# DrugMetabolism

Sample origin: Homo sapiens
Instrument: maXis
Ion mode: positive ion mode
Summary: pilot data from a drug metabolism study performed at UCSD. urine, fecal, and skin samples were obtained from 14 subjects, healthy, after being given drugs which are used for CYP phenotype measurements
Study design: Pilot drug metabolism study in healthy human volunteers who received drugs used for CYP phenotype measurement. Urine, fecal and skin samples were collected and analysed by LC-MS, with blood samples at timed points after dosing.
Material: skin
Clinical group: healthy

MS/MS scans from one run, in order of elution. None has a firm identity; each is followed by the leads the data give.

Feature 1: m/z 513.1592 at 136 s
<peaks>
513.1571 / 1.000 (precursor)
311.1481 / 0.197
416.1265 / 0.134
251.1280 / 0.130 (C14H19O4+)
338.1207 / 0.107
253.1050 / 0.096
453.1283 / 0.082
267.1548 / 0.071 (C13H24NaO4+)
286.1844 / 0.071
211.0879 / 0.069
405.1526 / 0.069 (C19H26NaO8+)
479.0892 / 0.069
449.2777 / 0.067
305.0580 / 0.061
</peaks>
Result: Ion formula probably C21H30NaO13+. This scan alone may not settle the call. Confidence 0.79.

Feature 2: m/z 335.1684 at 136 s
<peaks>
335.1692 / 1.000 (precursor)
303.1408 / 0.866 (C12H24NaO7+ (loss of CH4O))
167.0698 / 0.638 (C9H11O3+)
137.0567 / 0.469
149.0525 / 0.304
168.0721 / 0.148
193.0621 / 0.126
304.1389 / 0.123
304.0148 / 0.090
189.0829 / 0.088
313.0959 / 0.079
209.0762 / 0.077
212.0725 / 0.077
280.1494 / 0.077
</peaks>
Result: Ion formula probably C13H28NaO8+. This ion alone may not settle the call. Confidence 0.58.

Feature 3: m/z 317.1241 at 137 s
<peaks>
209.0813 / 1.000 (C11H13O4+)
197.0808 / 0.829 (C10H13O4+)
149.0581 / 0.725 (C9H9O2+)
227.0914 / 0.507 (C11H15O5+ (loss of C3H6O3))
194.0559 / 0.467
281.1032 / 0.406 (C14H17O6+ (loss of 2 H2O))
263.0929 / 0.372 (C14H15O5+ (loss of 3 H2O))
167.0682 / 0.271 (C9H11O3+)
195.0645 / 0.185 (C10H11O4+)
221.0825 / 0.176
182.0570 / 0.170
178.0611 / 0.163
185.0806 / 0.160 (C9H13O4+)
251.0897 / 0.155 (C13H15O5+ (loss of CH6O3))
</peaks>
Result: Likely formula C14H20O8 ([M+H]+, ion C14H21O8+). Confidence 0.88.

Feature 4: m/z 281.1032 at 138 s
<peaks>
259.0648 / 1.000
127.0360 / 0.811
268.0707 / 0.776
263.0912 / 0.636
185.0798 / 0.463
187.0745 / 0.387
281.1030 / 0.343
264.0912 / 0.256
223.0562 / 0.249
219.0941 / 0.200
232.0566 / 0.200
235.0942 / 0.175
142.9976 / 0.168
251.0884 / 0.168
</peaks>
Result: Ion formula probably C14H17O6+. Possibly formed in the source. Much of the strong signal is not assigned to this ion.

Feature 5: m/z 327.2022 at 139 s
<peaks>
89.0559 / 1.000
133.0841 / 0.831 (C6H13O3+)
327.2021 / 0.797 (precursor)
177.1115 / 0.550 (C8H17O4+)
221.1387 / 0.124 (C10H21O5+)
239.1496 / 0.111 (C10H23O6+ (loss of C4H8O2))
134.0884 / 0.087
283.1754 / 0.076 (C12H27O7+ (loss of C2H4O))
90.0593 / 0.066
178.1180 / 0.051
311.1162 / 0.035
325.1666 / 0.032
195.1257 / 0.030
87.0386 / 0.026
</peaks>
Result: Composition C14H31O8+; not identified further. This scan alone may not settle the call. Confidence 0.93.

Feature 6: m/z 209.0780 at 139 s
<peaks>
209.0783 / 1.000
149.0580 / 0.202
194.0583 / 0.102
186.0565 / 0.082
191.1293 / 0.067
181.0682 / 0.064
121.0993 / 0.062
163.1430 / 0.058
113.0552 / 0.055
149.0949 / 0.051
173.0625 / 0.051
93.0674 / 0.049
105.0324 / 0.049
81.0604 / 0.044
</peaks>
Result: Ion formula probably C9H14NaO4+. This scan alone may not settle the call.

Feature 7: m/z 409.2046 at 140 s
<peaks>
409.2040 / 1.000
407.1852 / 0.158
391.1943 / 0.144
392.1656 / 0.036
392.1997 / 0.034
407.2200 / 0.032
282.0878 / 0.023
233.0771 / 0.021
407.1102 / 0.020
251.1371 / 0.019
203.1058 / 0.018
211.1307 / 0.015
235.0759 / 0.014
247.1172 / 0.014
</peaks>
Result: Mass differences fit H2O to 391.1943. Formula candidates: C23H26FN4O2+ (71% of fragment height). If right, neutral C23H25FN4O2, [M+H]+. If C23H26FN4O2+: fragment formulas: 391.1943 C23H24FN4O+, 247.1172 C12H15N4O2+, 235.0759 C16H11O2+, 233.0771 C17H10F+, 203.1058 C13H15O2+.

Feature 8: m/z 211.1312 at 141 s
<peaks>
149.0580 / 1.000 (C9H9O2+ (loss of C3H10O))
105.0297 / 0.333
211.1294 / 0.177
150.0613 / 0.171
99.0294 / 0.097
153.0922 / 0.082
137.0598 / 0.076 (C8H9O2+ (loss of C4H10O))
191.0490 / 0.072
184.9685 / 0.067
107.0841 / 0.065 (C8H11+)
160.0891 / 0.063
124.0466 / 0.061
125.0971 / 0.061 (C8H13O+ (loss of C4H6O2))
126.9666 / 0.055
</peaks>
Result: Likely formula C12H18O3 ([M+H]+, ion C12H19O3+). This scan alone may not settle the call. Confidence 0.77.
Ranked candidates for C12H18O3 [M+H]+: 0.10 CC(=O)C=CC1C2(C)CC(O)CC1(C)O2 | 0.90 something else
